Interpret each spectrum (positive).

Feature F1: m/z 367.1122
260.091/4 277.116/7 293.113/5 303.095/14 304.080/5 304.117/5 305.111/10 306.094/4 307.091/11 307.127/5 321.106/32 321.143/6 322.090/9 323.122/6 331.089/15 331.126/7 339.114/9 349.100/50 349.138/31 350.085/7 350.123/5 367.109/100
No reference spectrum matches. Formula: undetermined. Precursor loses H2O to 349.100, 2 H2O to 331.089, CH2O2 to 321.106, CH2O2 + H2O to 303.095. RT = 1.3 min

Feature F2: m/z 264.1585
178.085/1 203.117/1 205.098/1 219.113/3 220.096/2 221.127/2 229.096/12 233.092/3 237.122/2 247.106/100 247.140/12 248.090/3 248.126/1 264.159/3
Reads as calcium adduct ion (CaC9H26N3O3+). Confidence 0.65. RT = 2.3 min

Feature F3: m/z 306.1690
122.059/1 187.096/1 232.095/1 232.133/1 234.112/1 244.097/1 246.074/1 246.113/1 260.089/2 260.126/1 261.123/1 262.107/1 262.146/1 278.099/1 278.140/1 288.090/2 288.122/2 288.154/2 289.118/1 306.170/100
Tentative composition C17H24NO4+. This spectrum alone may not be enough to confirm it. RT = 2.4 min

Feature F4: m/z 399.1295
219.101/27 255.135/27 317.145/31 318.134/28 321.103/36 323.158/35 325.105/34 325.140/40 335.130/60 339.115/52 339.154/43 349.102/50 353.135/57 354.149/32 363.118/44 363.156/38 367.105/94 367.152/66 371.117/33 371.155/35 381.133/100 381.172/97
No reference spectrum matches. Formula: undetermined. RT = 3.2 min

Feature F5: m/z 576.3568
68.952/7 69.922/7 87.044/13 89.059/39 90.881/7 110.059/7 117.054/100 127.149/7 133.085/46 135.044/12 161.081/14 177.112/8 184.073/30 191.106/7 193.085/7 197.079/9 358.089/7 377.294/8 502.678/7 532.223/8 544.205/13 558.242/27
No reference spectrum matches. Formula: undetermined. By mass alone: 161.081 C8H9N4+, 133.085 C6H13O3+, 117.054 C5H9O3+, 89.059 C4H9O2+, 87.044 C4H7O2+. Possible markers: 133.085 (polyethylene glycol unit), 89.059 (polyethylene glycol unit). RT = 4.5 min

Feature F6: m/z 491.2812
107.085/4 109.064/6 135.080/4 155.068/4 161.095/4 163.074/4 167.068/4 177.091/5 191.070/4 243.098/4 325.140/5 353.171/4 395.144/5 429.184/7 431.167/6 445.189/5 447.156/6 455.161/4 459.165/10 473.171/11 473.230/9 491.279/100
Tentative composition C22H44NaO10+. Another ion of the same compound would help confirm this. RT = 5.4 min

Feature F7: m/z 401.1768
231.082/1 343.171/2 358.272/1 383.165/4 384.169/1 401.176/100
Tentative composition C17H30NaO9+. Confidence 0.51. RT = 5.5 min

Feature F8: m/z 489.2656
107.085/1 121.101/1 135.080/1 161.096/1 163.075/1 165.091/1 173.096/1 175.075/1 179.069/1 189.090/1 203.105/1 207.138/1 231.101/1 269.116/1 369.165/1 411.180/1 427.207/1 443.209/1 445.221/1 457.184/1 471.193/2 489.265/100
Composition C22H42NaO10+; not identified further. Another ion of the same compound would help confirm this. RT = 6.3 min

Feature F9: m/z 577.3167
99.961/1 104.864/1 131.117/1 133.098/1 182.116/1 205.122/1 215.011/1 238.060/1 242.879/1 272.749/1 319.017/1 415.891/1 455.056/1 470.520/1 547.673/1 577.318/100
Composition C26H50NaO12+; not identified further. Another ion of the same compound would help confirm this. RT = 6.4 min

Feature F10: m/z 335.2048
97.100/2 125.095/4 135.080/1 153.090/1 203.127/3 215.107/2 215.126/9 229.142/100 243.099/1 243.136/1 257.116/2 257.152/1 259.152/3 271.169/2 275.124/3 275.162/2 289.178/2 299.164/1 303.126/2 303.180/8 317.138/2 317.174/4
Tentatively O=C(O)CCCCCCCCC(=O)OCCOCCOCCO or a related isomer (C16H30O7, [M+H]+). Confidence 0.51. RT = 6.7 min.
Structure candidates for C16H30O7 [M+H]+, most likely first: O=C(O)CCCCCCCCC(=O)OCCOCCOCCO, p=0.37; COC(=O)CCCCCCCC(=O)OCCOCCOCCO (in silico), p=0.06; not listed, p=0.57

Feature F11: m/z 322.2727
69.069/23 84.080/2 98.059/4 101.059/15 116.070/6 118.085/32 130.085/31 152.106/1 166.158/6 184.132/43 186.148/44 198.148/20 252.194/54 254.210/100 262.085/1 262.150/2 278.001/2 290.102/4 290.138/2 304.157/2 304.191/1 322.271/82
Likely formula C20H35NO2 ([M+H]+, ion C20H36NO2+). Confidence 0.88. RT = 6.7 min

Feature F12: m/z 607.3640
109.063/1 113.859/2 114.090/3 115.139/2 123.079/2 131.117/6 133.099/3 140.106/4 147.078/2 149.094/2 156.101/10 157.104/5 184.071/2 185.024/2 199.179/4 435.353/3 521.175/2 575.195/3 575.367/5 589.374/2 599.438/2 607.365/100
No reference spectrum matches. Formula: undetermined. By mass alone: 156.101 C8H14NO2+, 140.106 C8H14NO+, 131.117 C6H15N2O+, 123.079 C8H11O+, 114.090 C6H12NO+. RT = 6.7 min

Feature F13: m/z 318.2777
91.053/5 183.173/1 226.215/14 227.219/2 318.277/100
Likely formula C21H36NO ([M]+, ion C21H36NO+). Likely class: Benzene and substituted derivatives. Confidence 0.87. RT = 6.9 min.
Structure candidates for C21H36NO [M]+, most likely first: CC(=O)CCCCCCCCCC[N+](C)(C)Cc1ccccc1 (in silico), p=0.23; not listed, p=0.77

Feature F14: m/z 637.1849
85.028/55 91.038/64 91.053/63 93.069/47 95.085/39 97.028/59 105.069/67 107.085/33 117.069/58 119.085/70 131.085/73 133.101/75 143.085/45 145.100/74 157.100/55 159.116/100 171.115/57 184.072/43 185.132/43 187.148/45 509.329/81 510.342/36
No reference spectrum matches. Formula: undetermined. By mass alone: 145.100 C11H13+, 133.101 C10H13+, 131.085 C10H11+, 119.085 C9H11+, 105.069 C8H9+. RT = 7.7 min

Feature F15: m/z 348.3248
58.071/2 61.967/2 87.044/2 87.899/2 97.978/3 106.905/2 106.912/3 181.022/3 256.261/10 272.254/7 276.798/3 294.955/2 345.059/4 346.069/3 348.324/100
Tentative composition C23H42NO+. RT = 7.8 min

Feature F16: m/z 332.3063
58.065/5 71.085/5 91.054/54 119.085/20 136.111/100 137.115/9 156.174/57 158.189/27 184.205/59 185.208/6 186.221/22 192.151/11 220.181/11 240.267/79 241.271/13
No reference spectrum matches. Tentative formulas, best first: C20H43ClN+, score 0.10. By mass alone: 158.189 C10H24N+, 156.174 C10H22N+, 136.111 C9H14N+, 119.085 C9H11+, 91.054 C7H7+. Possible markers: 91.054 (benzyl or tropylium). RT = 9.1 min

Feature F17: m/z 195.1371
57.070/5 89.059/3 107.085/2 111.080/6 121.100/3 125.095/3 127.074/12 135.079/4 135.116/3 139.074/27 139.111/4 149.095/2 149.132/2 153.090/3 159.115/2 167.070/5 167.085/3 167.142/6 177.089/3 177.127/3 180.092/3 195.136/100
Likely formula C12H18O2 ([M+H]+, ion C12H19O2+). Confidence 0.80. RT = 9.2 min.
Structure candidates for C12H18O2 [M+H]+, most likely first: CC(C)=CCC1(C)C(=O)CCCC1=O (in silico), p=0.08; 2-tert-butyl-6-hydroxy-4,4-dimethylcyclohexa-2,5-dien-1-one, CC1(C)C=C(O)C(=O)C(C(C)(C)C)=C1, p=0.04; not listed, p=0.88

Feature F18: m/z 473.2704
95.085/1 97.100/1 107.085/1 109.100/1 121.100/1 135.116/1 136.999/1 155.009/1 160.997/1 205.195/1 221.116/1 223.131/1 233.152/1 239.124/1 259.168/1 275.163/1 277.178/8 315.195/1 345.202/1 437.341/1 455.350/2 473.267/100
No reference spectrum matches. Formula: undetermined. By mass alone: 135.116 C10H15+, 109.100 C8H13+, 107.085 C8H11+, 97.100 C7H13+, 95.085 C7H11+. RT = 9.3 min

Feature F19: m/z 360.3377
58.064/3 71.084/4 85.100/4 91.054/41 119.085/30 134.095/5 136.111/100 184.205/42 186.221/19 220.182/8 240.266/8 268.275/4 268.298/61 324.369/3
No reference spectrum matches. Tentative formulas, best first: C22H47ClN+, score 0.09. By mass alone: 136.111 C9H14N+, 119.085 C9H11+, 91.054 C7H7+. Possible markers: 91.054 (benzyl or tropylium). RT = 9.5 min

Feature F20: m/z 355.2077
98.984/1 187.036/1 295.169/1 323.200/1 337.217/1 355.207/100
Tentative composition C17H32NaO6+. Another ion of the same compound would help confirm this. RT = 9.7 min

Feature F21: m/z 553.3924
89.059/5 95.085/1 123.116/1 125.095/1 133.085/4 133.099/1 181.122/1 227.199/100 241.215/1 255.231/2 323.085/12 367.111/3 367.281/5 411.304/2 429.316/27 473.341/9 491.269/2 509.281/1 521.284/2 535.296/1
Likely formula C28H56O10 ([M+H]+, ion C28H57O10+). A better scan would help confirm this. Confidence 0.77. RT = 9.8 min.
Structure candidates for C28H56O10 [M+H]+, most likely first: CCCCCCCCCCCC(=O)OCCOCCOCCOCCOCCOCCOCCOCCO, p=0.27; not listed, p=0.73

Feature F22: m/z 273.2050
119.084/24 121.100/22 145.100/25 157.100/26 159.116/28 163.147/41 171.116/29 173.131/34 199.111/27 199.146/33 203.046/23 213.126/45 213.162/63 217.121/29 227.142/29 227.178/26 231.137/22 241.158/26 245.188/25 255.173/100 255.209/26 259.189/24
Composition C15H29O4+; not identified further. A better scan would help confirm this. RT = 9.9 min

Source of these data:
Source given for the study: environmental samples
Mass spectrometer: LTQ Orbitrap Elite
Run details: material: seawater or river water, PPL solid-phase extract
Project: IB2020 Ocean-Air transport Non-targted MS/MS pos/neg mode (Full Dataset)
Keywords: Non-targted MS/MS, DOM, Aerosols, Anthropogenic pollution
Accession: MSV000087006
